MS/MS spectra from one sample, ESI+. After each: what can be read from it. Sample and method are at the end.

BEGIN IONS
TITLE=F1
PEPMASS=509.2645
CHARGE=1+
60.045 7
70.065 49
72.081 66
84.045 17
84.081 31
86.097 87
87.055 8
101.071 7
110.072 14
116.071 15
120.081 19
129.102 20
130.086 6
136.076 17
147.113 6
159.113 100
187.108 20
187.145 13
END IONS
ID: Tentative formulas, best first: C29H37N2O6+ (93% of fragment height). Assuming C29H37N2O6+: fragments: 187.145 C9H19N2O2+, 187.108 C8H15N2O3+, 159.113 C7H15N2O2+, 147.113 C6H15N2O2+, 136.076 C8H10NO+, 130.086 C6H12NO2+, 129.102 C6H13N2O+, 120.081 C8H10N+, 116.071 C5H10NO2+, 101.071 C4H9N2O+, 87.055 C3H7N2O+, 86.097 C5H12N+, 84.081 C5H10N+, 84.045 C4H6NO+, 72.081 C4H10N+, 70.065 C4H8N+, 60.045 C2H6NO+. Observed at 2.4 min.

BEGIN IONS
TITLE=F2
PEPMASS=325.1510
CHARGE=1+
55.055 5 C4H7+
79.054 4 C6H7+
81.070 7 C6H9+
84.081 6 C5H10N+
86.097 6 C5H12N+
93.070 5 C7H9+
95.086 6 C7H11+
105.070 4
107.086 10 C8H11+
109.101 4
123.081 6 C8H11O+
133.101 5 C10H13+ (C7H9N2NaO3 lost)
146.058 14 C7H9NNaO+ (C10H13NO2 lost)
202.084 100 C10H13NNaO2+ (C7H9NO lost)
281.163 4 C16H22N2NaO+ (CO2 lost)
301.095 4
307.194 4
325.155 28 C17H22N2NaO3+ (precursor)
END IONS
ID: Best ion formula, uncertain: C17H22N2NaO3+. This scan alone may not settle the call. Estimated probability 0.70. Observed at 3.5 min.

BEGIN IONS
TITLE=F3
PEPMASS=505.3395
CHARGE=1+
70.066 13 C4H8N+
72.081 14 C4H10N+
81.070 6 C6H9+
84.081 5 C5H10N+
86.097 100 C5H12N+
105.070 5 C8H9+
107.086 4
110.071 4
119.086 5 C9H11+
120.081 7 C8H10N+
123.117 4 C9H15+
147.117 8 C11H15+
156.077 4
166.086 7 C9H12NO2+
199.181 34 C11H23N2O+
227.176 31 C12H23N2O2+
233.166 4
279.170 16 C15H23N2O3+
END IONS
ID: [M+H]+ of C27H44N4O5; a weak lead is CC(C)CC(N)C(=O)NC(CC(C)C)C(=O)NC(CC(C)C)C(=O)NC(Cc1ccccc1)C(=O)O or something close to it. Likely class: Polypeptides. Estimated probability 0.52. Observed at 3.9 min.
Possible structures for C27H44N4O5 [M+H]+ (probability): CC(C)CC(N)C(=O)NC(CC(C)C)C(=O)NC(CC(C)C)C(=O)NC(Cc1ccccc1)C(=O)O (15%); CCC(C)C(N)C(=O)NC(C(=O)NC(C(=O)NC(Cc1ccccc1)C(=O)O)C(C)CC)C(C)CC (6%); something else (79%)

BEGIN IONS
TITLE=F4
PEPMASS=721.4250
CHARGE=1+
56.050 5 C3H6N+
70.065 38 C4H8N+
72.081 26 C4H10N+
74.060 4 C3H8NO+
84.045 6 C4H6NO+
84.081 12 C5H10N+
86.097 76 C5H12N+
110.071 100 C5H8N3+
120.081 12 C8H10N+
136.076 26 C8H10NO+
156.078 5 C6H10N3O2+
215.140 12 C10H19N2O3+
229.155 6 C11H21N2O3+
402.371 5
713.196 7
715.533 6
END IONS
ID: Likely formula C34H56N8O9 ([M+H]+, ion C34H57N8O9+). This scan alone may not settle the call. Estimated probability 0.86. Observed at 2.9 min.

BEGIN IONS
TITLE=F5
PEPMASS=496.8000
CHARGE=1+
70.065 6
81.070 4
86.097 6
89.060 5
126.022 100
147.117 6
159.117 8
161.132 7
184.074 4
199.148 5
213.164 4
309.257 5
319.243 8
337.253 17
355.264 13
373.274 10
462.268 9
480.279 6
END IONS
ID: Small ions: 161.132 C12H17+, 159.117 C12H15+, 147.117 C11H15+, 89.060 C4H9O2+, 86.097 C5H12N+, 70.065 C4H8N+. Observed at 3.7 min.

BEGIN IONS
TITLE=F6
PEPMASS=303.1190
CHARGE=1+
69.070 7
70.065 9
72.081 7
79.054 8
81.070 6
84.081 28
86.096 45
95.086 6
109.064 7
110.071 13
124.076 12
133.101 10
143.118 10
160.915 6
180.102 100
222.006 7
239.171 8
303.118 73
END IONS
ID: Tentative formulas, best first: C12H19N2O7+ (79% of fragment height). If right, neutral C12H18N2O7, [M+H]+. Assuming C12H19N2O7+: assigned ions: 180.102 C10H14NO2+, 143.118 C7H15N2O+, 133.101 C10H13+, 124.076 C7H10NO+, 109.064 C7H9O+, 95.086 C7H11+, 86.096 C5H12N+, 84.081 C5H10N+, 81.070 C6H9+, 79.054 C6H7+, 72.081 C4H10N+, 70.065 C4H8N+, 69.070 C5H9+. Observed at 3.0 min.

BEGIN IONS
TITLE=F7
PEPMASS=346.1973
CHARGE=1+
70.065 10 C4H8N+
72.081 64 C4H10N+
84.081 12 C5H10N+
86.097 100 C5H12N+
88.039 5 C3H6NO2+
110.071 9 C5H8N3+
118.086 12 C5H12NO2+
132.102 6 C6H14NO2+
141.102 7 C7H13N2O+
156.077 8 C6H10N3O2+ (C9H18O4 lost)
169.098 7 C8H13N2O2+ (C7H15NO4 lost)
183.113 15 C9H15N2O2+ (C6H13NO4 lost)
185.165 7 C10H21N2O+ (C5H7NO5 lost)
187.108 28 C8H15N2O3+ (C7H13NO3 lost)
201.123 92 C9H17N2O3+ (C6H11NO3 lost)
215.103 10 C9H15N2O4+ (C6H13NO2 lost)
229.119 23 C10H17N2O4+ (C5H11NO2 lost)
233.112 7 C9H17N2O5+ (C6H11NO lost)
END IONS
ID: [M+H]+ of C15H27N3O6; a weak lead is Asp-Leu-Val, CC(C)CC(NC(=O)C(N)CC(=O)O)C(=O)NC(C(=O)O)C(C)C or something close to it. Estimated probability 0.52. Observed at 2.2 min.
Possible structures for C15H27N3O6 [M+H]+ (probability): Asp-Leu-Val, CC(C)CC(NC(=O)C(N)CC(=O)O)C(=O)NC(C(=O)O)C(C)C (8%); Asp-Ile-Val, CCC(C)C(NC(=O)C(N)CC(=O)O)C(=O)NC(C(=O)O)C(C)C (7%); something else (85%)

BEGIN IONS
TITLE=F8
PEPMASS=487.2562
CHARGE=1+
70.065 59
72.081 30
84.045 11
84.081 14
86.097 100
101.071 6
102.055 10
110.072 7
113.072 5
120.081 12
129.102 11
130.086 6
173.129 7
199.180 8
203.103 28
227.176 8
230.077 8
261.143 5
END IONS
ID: Small ions: 173.129 C8H17N2O2+, 130.086 C6H12NO2+, 129.102 C6H13N2O+, 120.081 C8H10N+, 110.072 C5H8N3+, 102.055 C4H8NO2+, 101.071 C4H9N2O+, 86.097 C5H12N+, 84.081 C5H10N+, 84.045 C4H6NO+, 72.081 C4H10N+, 70.065 C4H8N+. Observed at 2.9 min.
